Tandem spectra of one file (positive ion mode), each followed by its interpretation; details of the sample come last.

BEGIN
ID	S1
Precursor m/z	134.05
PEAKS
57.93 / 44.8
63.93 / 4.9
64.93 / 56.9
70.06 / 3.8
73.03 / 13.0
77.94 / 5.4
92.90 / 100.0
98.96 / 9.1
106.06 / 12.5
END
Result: Reads as inorganic or metal-containing ion. A better scan would help confirm this. Estimated probability 0.72. Eluted at 14.3 min.

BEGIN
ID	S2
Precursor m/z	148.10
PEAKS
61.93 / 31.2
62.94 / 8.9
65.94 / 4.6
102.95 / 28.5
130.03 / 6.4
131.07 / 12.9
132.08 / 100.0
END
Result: Reads as inorganic or metal-containing ion. A better scan would help confirm this. Estimated probability 0.69. Eluted at 14.3 min.

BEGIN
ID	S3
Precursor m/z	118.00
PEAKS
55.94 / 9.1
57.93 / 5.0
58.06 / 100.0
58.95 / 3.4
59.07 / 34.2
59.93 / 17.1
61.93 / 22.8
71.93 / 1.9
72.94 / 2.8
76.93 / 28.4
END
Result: Reads as inorganic or metal-containing ion. A better scan would help confirm this. Estimated probability 0.78. Eluted at 14.3 min.

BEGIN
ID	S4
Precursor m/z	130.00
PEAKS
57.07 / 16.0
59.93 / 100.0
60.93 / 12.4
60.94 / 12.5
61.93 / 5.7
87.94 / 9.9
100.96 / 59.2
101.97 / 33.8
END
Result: Reads as inorganic or metal-containing ion. A better scan would help confirm this. Estimated probability 0.78. Eluted at 14.3 min.

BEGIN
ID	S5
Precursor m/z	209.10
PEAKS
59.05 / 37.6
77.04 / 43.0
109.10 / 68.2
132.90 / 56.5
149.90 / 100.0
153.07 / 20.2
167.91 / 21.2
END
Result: Reads as inorganic or metal-containing ion. A better scan would help confirm this. Estimated probability 0.78. Eluted at 14.3 min.

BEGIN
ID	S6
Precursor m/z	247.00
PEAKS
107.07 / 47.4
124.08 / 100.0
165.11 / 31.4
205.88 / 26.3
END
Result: Reads as inorganic or metal-containing ion. A better scan would help confirm this. Estimated probability 0.78. Eluted at 14.3 min.

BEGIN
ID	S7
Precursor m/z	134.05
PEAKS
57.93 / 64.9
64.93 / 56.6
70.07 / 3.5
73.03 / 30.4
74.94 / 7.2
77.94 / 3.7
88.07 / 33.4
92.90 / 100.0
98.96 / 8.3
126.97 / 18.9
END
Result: Reads as inorganic or metal-containing ion. A better scan would help confirm this. Estimated probability 0.65. Eluted at 14.3 min.

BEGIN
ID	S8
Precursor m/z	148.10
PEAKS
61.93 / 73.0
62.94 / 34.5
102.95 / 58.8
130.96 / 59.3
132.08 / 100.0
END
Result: Reads as inorganic or metal-containing ion. A better scan would help confirm this. Estimated probability 0.73. Eluted at 14.3 min.

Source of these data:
Instrument: ABI Sciex 5600 TripleTOF
Preparation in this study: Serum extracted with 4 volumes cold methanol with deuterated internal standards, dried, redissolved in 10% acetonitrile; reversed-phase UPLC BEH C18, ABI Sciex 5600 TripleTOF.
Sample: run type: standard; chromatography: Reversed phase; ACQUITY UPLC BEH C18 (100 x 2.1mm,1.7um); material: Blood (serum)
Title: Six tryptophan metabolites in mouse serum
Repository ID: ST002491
